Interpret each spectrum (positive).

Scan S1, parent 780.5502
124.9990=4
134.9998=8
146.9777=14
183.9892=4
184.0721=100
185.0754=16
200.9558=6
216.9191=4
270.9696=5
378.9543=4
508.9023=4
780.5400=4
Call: C44H79NO8P+; most likely C44H78NO8P as [M+H]+. No structure assigned. Class: Glycerophospholipids. A better scan would help confirm this. Confidence 0.82. Retention 7.5 min.
Annotated peaks: 124.9990 C2H6O4P+; 184.0721 C5H15NO4P+

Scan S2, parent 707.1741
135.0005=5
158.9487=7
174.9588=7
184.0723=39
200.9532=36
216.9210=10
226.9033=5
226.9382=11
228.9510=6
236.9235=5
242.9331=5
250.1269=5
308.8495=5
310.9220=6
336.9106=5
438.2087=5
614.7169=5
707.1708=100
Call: Likely siloxane background ion. A better scan would help confirm this. Confidence 0.93. Retention 8.6 min.

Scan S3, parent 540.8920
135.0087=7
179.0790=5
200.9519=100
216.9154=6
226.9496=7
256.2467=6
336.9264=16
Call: Likely inorganic or metal-containing ion. Confidence 0.80. Retention 9.3 min.

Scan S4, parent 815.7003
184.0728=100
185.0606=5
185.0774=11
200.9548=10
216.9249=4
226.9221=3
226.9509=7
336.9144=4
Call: C47H96N2O6P+; most likely C47H95N2O6P as [M+H]+. No structure assigned. A better scan would help confirm this. Confidence 0.81. Retention 8.5 min.
Annotated peaks: 184.0728 C5H15NO4P+; 185.0606 C12H9O2+

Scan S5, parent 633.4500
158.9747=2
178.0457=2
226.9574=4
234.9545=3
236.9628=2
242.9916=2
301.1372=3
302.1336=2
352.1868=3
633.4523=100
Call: Composition C32H66NaO10+; not identified further. This ion alone may not settle the call. Retention 7.1 min.

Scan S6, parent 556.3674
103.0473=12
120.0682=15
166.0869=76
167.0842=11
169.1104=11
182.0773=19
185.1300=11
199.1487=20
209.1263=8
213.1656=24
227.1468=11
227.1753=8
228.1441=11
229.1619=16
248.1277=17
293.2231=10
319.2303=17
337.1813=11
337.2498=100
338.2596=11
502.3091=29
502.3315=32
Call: Likely Phe-CA, CC(CCC(=O)NC(Cc1ccccc1)C(=O)O)C1CCC2C3C(O)CC4CC(O)CCC4(C)C3CC(O)C12C (C33H49NO6, [M+H]+). Class: Steroids and steroid derivatives. A better scan would help confirm this. Confidence 0.74. Retention 5.3 min.
Chance of each structure for C33H49NO6 [M+H]+: Phe-CA, CC(CCC(=O)NC(Cc1ccccc1)C(=O)O)C1CCC2C3C(O)CC4CC(O)CCC4(C)C3CC(O)C12C: 74%; not listed: 26%
Annotated peaks: 166.0869 C9H12NO2+ (*NC(Cc1ccccc1)C(=O)O); 167.0842 C13H11+; 199.1487 C15H19+; 248.1277 C14H18NO3+ (*C(C)CCC(=O)NC(Cc1ccccc1)C(=O)O); 293.2231 C22H29+; 337.1813 C22H25O3+; 337.2498 C24H33O+; 502.3315 C33H44NO3+

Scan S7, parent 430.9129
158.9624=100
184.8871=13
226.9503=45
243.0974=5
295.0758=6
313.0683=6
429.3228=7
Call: Likely inorganic or metal-containing ion. Confidence 0.80. Retention 9.0 min.

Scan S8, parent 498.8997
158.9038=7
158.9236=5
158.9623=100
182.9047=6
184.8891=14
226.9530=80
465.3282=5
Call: Likely inorganic or metal-containing ion. Confidence 0.80. Retention 9.1 min.

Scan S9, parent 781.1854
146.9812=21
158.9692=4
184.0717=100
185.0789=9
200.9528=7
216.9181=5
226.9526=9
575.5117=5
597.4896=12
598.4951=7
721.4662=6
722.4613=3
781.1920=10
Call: Likely siloxane background ion. A better scan would help confirm this. Confidence 0.93. Retention 9.0 min.

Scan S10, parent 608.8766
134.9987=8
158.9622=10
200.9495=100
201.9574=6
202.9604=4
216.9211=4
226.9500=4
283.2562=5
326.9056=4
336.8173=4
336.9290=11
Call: Likely inorganic or metal-containing ion. Confidence 0.80. Retention 9.0 min.

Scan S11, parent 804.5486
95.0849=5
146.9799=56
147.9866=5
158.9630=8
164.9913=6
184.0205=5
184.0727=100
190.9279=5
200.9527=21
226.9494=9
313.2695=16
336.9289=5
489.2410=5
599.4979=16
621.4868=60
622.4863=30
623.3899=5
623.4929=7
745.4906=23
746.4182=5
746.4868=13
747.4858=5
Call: C46H79NO8P+; most likely C46H78NO8P as [M+H]+. No structure assigned. A better scan would help confirm this. Confidence 0.89. Retention 8.7 min.
Annotated peaks: 95.0849 C7H11+; 184.0727 C5H15NO4P+; 489.2410 C27H38O6P+

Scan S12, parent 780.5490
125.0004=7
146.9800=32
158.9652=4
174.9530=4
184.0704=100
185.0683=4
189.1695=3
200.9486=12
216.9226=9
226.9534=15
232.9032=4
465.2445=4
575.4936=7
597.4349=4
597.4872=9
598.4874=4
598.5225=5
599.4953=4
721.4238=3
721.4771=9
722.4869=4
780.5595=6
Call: Composition C44H79NO8P+; not identified further. Retention 9.0 min.

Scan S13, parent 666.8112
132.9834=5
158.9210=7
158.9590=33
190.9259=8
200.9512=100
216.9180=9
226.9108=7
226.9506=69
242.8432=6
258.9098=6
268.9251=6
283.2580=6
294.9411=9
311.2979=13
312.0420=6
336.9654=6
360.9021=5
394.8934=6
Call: Likely inorganic or metal-containing ion. A better scan would help confirm this. Confidence 0.72. Retention 9.1 min.

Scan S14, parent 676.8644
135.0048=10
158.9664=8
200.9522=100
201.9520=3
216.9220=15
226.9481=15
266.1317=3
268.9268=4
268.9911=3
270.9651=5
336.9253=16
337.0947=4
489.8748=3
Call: Likely inorganic or metal-containing ion. Confidence 0.80. Retention 9.2 min.

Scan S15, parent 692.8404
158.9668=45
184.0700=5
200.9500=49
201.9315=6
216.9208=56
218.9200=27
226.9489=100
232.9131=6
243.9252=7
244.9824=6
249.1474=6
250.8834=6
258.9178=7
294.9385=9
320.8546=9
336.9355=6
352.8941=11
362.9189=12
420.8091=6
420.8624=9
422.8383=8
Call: Likely inorganic or metal-containing ion. Confidence 0.80. Retention 9.1 min.

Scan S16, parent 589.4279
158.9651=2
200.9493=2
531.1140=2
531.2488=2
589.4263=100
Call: Composition C30H62NaO9+; not identified further. This ion alone may not settle the call. Retention 7.1 min.

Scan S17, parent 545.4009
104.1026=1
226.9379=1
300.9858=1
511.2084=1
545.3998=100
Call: Ion formula probably C28H58NaO8+. This ion alone may not settle the call. Retention 7.2 min.

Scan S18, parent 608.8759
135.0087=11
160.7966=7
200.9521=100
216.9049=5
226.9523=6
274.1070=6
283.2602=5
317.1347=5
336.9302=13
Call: Likely inorganic or metal-containing ion. Confidence 0.80. Retention 8.3 min.

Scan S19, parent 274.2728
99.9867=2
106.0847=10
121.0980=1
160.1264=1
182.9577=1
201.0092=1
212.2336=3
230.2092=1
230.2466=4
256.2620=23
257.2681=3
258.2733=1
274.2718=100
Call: [M+H]+ of C16H35NO2; a weak lead is Lauryldiethanolamine, CCCCCCCCCCCCN(CCO)CCO or something close to it. Confidence 0.67. Retention 4.8 min.
Chance of each structure for C16H35NO2 [M+H]+: Lauryldiethanolamine, CCCCCCCCCCCCN(CCO)CCO: 67%; not listed: 33%
Annotated peaks: 106.0847 C4H12NO2+; 230.2092 C13H28NO2+; 230.2466 C14H32NO+; 256.2620 C16H34NO+; 274.2718 C16H36NO2+ precursor

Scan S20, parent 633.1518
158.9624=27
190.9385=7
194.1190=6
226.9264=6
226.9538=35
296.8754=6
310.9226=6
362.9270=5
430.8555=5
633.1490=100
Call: Likely siloxane background ion. A better scan would help confirm this. Confidence 0.93. Retention 8.2 min.

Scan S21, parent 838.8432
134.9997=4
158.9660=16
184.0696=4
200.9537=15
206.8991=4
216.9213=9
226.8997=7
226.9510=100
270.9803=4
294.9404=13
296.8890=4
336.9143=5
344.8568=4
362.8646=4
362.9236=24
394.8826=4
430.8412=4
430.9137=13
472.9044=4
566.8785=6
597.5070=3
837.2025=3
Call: Likely salt cluster ion: C12H8O20F6Na11+. Confidence 0.89. Retention 9.2 min.

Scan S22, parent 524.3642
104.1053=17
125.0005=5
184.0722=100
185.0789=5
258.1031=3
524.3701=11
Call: Composition C26H55NO7P+; not identified further. Class: Glycerophospholipids. A better scan would help confirm this. Confidence 0.94. Retention 6.4 min.
Annotated peaks: 104.1053 C5H14NO+; 125.0005 C2H6O4P+; 184.0722 C5H15NO4P+; 185.0789 C9H13O4+; 524.3701 C26H55NO7P+ precursor

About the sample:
Source given for the study: animalia
Mass spectrometer: maXis
Preparation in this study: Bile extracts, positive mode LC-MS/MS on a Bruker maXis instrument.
Material: bile
Method: positive mode LC-MS/MS, maXis
Study: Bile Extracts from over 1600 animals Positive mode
